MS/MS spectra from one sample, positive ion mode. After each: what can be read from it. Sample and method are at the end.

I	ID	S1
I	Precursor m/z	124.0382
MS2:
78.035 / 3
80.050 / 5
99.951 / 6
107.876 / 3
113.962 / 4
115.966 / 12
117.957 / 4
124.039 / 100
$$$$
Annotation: Tentative composition C6H6NO2+. A better scan would help confirm this. tR 7.0 min.

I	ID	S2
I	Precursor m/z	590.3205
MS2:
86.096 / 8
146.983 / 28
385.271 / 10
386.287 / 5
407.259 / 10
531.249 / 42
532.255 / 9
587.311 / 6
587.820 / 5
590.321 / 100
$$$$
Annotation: Tentatively the lipid LPC 22:6 (C30H50NO7P, [M+Na]+). (p = 0.61). tR 7.2 min.
Assigned peaks: m/z 86.096 C5H12N+ | m/z 146.983 C4H4O4P+ | m/z 407.259 C27H35O3+ | m/z 531.249 C27H41NaO7P+ | m/z 590.321 precursor

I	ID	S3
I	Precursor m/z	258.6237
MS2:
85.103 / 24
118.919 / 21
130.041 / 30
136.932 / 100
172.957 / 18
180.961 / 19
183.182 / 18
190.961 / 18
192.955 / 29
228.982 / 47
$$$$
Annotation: Likely inorganic or metal-containing ion. A better scan would help confirm this. (p = 0.75). tR 7.2 min.

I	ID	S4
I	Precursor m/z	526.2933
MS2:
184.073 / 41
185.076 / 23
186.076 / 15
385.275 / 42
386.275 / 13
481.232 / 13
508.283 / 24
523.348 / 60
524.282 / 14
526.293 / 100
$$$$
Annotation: Tentative composition C27H45NO7P+. Likely class: Glycerophospholipids. (p = 0.81). tR 7.3 min.
Assigned peaks: m/z 184.073 C5H15NO4P+ | m/z 186.076 C8H12NO4+ | m/z 385.275 C25H37O3+ | m/z 481.232 C25H38O7P+ | m/z 508.283 C27H43NO6P+ | m/z 526.293 precursor

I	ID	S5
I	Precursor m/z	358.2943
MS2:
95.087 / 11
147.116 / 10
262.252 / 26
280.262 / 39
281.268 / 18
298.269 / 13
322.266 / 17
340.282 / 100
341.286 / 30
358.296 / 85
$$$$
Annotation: Tentative composition C20H40NO4+. A better scan would help confirm this. (p = 0.89). tR 7.4 min.
Assigned peaks: m/z 147.116 C11H15+ | m/z 262.252 C18H32N+ | m/z 280.262 C18H34NO+ | m/z 340.282 C20H38NO3+ | m/z 358.296 precursor

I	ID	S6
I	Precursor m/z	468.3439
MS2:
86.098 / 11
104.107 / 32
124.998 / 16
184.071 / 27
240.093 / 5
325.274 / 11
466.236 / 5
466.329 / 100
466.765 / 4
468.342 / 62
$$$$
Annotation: Tentative composition C23H51NO6P+. A better scan would help confirm this. tR 7.4 min.

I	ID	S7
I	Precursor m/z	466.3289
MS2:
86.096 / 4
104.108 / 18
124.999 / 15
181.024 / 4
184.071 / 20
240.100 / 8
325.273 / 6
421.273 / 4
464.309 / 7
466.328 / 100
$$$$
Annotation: Tentative composition C23H49NO6P+. tR 7.4 min.

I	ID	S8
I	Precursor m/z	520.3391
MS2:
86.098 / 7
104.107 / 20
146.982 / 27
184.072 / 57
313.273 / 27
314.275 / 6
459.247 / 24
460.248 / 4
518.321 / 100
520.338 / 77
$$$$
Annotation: Composition C26H51NO7P+; not identified further. tR 7.4 min.

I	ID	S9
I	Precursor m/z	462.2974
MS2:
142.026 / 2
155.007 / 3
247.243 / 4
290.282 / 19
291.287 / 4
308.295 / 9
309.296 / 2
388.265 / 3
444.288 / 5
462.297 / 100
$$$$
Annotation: Likely the lipid LPE O-18:3 (C23H44NO6P, [M+H]+). (p = 0.84). tR 7.4 min.
Assigned peaks: m/z 142.026 C2H9NO4P+ | m/z 247.243 C18H31+ | m/z 290.282 C20H36N+ | m/z 308.295 C20H38NO+ | m/z 444.288 C23H43NO5P+ | m/z 462.297 precursor

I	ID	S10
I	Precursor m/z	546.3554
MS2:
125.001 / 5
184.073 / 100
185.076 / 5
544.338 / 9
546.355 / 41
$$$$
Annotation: C28H53NO7P+; most likely C28H52NO7P as [M+H]+. No structure assigned. (p = 0.81). tR 7.4 min.
Assigned peaks: m/z 125.001 C2H6O4P+ | m/z 184.073 C5H15NO4P+ | m/z 546.355 precursor

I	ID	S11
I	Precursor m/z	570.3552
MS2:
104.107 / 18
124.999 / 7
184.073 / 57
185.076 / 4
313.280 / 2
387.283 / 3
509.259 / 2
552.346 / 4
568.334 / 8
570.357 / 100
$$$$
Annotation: C30H53NO7P+; most likely C30H52NO7P as [M+H]+. No structure assigned. (p = 0.91). tR 7.5 min.
Assigned peaks: m/z 104.107 C5H14NO+ | m/z 124.999 C2H6O4P+ | m/z 184.073 C5H15NO4P+ | m/z 552.346 C30H51NO6P+ | m/z 570.357 precursor

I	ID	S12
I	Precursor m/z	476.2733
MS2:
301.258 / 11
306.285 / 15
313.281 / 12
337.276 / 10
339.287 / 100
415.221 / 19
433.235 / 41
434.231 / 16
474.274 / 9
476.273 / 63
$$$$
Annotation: [M+Na]+ of C21H44NO7P; a weak lead is 1-(2-methoxy-6Z-pentadecenyl)-glycero-3-phosphoethanolamine, CCCCCCCCC=CCCCC(COCC(O)COP(=O)(O)OCCN)OC or something close to it. (p = 0.51). tR 7.5 min.
Assigned peaks: m/z 339.287 C19H40NaO3+ | m/z 415.221 C19H37NaO6P+ | m/z 433.235 C19H39NaO7P+ | m/z 476.273 precursor

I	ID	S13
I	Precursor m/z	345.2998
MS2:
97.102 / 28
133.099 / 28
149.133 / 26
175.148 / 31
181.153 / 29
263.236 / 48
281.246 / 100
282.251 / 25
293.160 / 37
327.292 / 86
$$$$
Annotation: Composition C20H41O4+; not identified further. tR 7.6 min.

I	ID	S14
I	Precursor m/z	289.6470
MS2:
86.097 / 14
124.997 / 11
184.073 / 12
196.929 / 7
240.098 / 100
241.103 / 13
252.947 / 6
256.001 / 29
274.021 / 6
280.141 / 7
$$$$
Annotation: Low-mass fragments fit 86.097 C5H12N+. Formula: undetermined. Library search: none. tR 7.6 min.

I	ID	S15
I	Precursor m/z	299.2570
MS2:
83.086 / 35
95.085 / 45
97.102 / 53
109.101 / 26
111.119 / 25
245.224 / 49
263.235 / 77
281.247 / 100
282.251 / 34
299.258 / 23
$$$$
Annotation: Composition C18H35O3+; not identified further. (p = 1.00). tR 7.7 min.
Assigned peaks: m/z 83.086 C6H11+ | m/z 95.085 C7H11+ | m/z 97.102 C7H13+ | m/z 109.101 C8H13+ | m/z 245.224 C18H29+ | m/z 263.235 C18H31O+ | m/z 281.247 C18H33O2+ | m/z 299.258 precursor

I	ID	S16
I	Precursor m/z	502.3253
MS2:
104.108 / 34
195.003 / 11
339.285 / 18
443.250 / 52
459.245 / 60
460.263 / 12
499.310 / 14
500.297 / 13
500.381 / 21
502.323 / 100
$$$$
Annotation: Tentative composition C24H50NNaO6P+. tR 7.8 min.

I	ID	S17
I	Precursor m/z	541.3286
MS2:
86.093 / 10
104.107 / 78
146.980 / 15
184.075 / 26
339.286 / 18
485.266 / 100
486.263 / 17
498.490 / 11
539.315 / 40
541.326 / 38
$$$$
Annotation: Neutral losses: C4H8 to 485.266. Low-mass fragments fit 104.107 C5H14NO+. Often a marker: 104.107 (choline); isomers are possible. Formula candidates: C28H49N2O6S+, score 0.15. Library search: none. tR 7.8 min.

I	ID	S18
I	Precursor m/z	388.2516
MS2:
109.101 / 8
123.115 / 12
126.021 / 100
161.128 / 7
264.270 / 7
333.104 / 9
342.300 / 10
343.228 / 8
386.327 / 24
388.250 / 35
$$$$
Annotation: C20H38NO4S+; most likely C20H37NO4S as [M+H]+. No structure assigned. (p = 0.91). tR 7.8 min.
Assigned peaks: m/z 109.101 C8H13+ | m/z 126.021 C2H8NO3S+ | m/z 343.228 C19H35O3S+ | m/z 388.250 precursor

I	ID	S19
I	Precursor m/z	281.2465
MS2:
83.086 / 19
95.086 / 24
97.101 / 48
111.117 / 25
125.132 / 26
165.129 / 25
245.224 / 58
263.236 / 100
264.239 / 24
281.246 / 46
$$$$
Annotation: C18H33O2+; most likely C18H32O2 as [M+H]+. No structure assigned. (p = 0.83). tR 7.9 min.
Assigned peaks: m/z 83.086 C6H11+ | m/z 95.086 C7H11+ | m/z 97.101 C7H13+ | m/z 111.117 C8H15+ | m/z 125.132 C9H17+ | m/z 245.224 C18H29+ | m/z 263.236 C18H31O+ | m/z 281.246 precursor

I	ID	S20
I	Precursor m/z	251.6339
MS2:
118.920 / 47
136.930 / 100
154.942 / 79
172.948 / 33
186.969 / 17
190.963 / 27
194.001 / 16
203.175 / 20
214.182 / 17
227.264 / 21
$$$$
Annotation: Likely inorganic or metal-containing ion. (p = 0.80). tR 8.0 min.

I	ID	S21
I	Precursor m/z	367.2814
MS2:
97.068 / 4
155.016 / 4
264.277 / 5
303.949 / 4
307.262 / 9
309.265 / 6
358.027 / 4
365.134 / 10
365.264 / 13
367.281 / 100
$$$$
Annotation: Composition C20H40NaO4+; not identified further. Another ion of the same compound would help confirm this. tR 8.0 min.

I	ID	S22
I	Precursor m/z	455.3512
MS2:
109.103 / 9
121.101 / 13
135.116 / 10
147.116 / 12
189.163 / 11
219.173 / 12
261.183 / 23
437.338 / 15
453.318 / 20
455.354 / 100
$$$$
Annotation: Composition C30H47O3+; not identified further. tR 8.0 min.

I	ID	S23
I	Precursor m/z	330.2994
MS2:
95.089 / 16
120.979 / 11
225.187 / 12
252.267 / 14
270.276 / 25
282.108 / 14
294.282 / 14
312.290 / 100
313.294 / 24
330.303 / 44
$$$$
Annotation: Composition C19H40NO3+; not identified further. tR 8.1 min.

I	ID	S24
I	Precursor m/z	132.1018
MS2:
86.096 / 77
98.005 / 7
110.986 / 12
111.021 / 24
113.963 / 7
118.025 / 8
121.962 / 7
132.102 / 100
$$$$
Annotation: [M+H]+ of C6H13NO2; a weak lead is Leucine, CC(C)CC(N)C(=O)O or something close to it. A better scan would help confirm this. (p = 0.65). tR 8.1 min.
Assigned peaks: m/z 86.096 C5H12N+ | m/z 132.102 precursor
Structure candidates for C6H13NO2 [M+H]+, most likely first: Leucine, CC(C)CC(N)C(=O)O: 0.65 | Isoleucine, CCC(C)C(N)C(=O)O: 0.04 | not listed: 0.31

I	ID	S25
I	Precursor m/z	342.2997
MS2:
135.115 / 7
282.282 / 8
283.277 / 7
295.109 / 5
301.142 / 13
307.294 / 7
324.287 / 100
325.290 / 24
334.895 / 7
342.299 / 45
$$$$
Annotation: C20H40NO3+; most likely C20H39NO3 as [M+H]+. No structure assigned. (p = 0.80). tR 8.1 min.
Assigned peaks: m/z 324.287 C20H38NO2+ | m/z 342.299 precursor

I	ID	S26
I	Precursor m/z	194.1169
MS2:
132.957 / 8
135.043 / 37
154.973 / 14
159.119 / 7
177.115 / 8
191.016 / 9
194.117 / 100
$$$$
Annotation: C11H16NO2+; most likely C11H15NO2 as [M+H]+. No structure assigned. (p = 0.84). tR 8.1 min.
Assigned peaks: m/z 135.043 C8H7O2+ | m/z 194.117 precursor
Structure candidates for C11H15NO2 [M+H]+, most likely first: 1,3-Benzodioxolylbutanamine, CCC(N)Cc1ccc2c(c1)OCO2: 0.09 | N-(1,3-benzodioxol-5-ylmethyl)propan-2-amine, CC(C)NCc1ccc2c(c1)OCO2: 0.04 | not listed: 0.87

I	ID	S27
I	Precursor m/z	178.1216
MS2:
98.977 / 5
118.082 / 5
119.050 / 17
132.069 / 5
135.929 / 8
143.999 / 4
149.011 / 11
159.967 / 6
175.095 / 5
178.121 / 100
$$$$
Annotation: Composition C11H16NO+; not identified further. A better scan would help confirm this. tR 8.2 min.

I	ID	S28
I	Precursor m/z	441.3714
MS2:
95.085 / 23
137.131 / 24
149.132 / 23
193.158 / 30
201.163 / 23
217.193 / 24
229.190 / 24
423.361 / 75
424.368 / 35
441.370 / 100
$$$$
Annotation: Composition C30H49O2+; not identified further. tR 8.3 min.

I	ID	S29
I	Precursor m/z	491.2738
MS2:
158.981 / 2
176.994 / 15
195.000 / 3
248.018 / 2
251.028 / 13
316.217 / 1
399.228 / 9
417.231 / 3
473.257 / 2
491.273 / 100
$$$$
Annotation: Tentative composition C22H45NaO8P+. Another ion of the same compound would help confirm this. tR 8.4 min.

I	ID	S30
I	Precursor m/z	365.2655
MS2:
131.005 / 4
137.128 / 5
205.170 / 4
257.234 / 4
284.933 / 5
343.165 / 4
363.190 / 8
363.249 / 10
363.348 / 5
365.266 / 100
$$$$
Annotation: Formula: undetermined. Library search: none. tR 8.4 min.

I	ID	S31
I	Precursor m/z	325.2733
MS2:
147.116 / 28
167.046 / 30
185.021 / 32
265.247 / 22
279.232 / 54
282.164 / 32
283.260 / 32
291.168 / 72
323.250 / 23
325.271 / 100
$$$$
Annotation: Tentative composition C20H37O3+. Some main peaks are unassigned, so the spectrum may be mixed. tR 8.4 min.

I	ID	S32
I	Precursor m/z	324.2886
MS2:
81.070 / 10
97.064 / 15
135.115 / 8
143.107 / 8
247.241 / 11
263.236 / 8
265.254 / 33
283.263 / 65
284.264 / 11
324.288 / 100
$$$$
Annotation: Tentative composition C20H38NO2+. (p = 0.61). tR 8.5 min.
Assigned peaks: m/z 81.070 C6H9+ | m/z 97.064 C6H9O+ | m/z 143.107 C8H15O2+ | m/z 247.241 C18H31+ | m/z 263.236 C18H31O+ | m/z 265.254 C18H33O+ | m/z 283.263 C18H35O2+ | m/z 324.288 precursor

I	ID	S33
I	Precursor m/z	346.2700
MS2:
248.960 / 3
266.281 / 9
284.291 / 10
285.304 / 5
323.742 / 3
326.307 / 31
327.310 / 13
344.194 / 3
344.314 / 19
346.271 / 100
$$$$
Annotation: Tentative composition C20H37NNaO2+. A better scan would help confirm this. tR 8.5 min.

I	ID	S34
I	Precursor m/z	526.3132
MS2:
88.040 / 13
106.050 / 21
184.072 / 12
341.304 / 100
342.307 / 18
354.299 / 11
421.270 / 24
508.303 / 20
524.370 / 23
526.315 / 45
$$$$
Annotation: Likely the lipid LPS 18:0 (C24H48NO9P, [M+H]+). (p = 0.77). tR 8.5 min.
Assigned peaks: m/z 88.040 C3H6NO2+ | m/z 106.050 C3H8NO3+ | m/z 184.072 C5H15NO4P+ | m/z 341.304 C21H41O3+ | m/z 354.299 C21H40NO3+ | m/z 421.270 C21H42O6P+ | m/z 508.303 C24H47NO8P+ | m/z 526.315 precursor

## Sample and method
Source: Mus musculus
Acquired on: maXis
Sample metadata: time: 6 months; antibiotics: none; genotype: wild type; health: NASH, obesity; method: reverse phase C18, ESI positive, maXis Impact HD; treatment: high-fat diet; material: feces; extract: ethanol-water (9:1); strain: C57Bl/6
Study: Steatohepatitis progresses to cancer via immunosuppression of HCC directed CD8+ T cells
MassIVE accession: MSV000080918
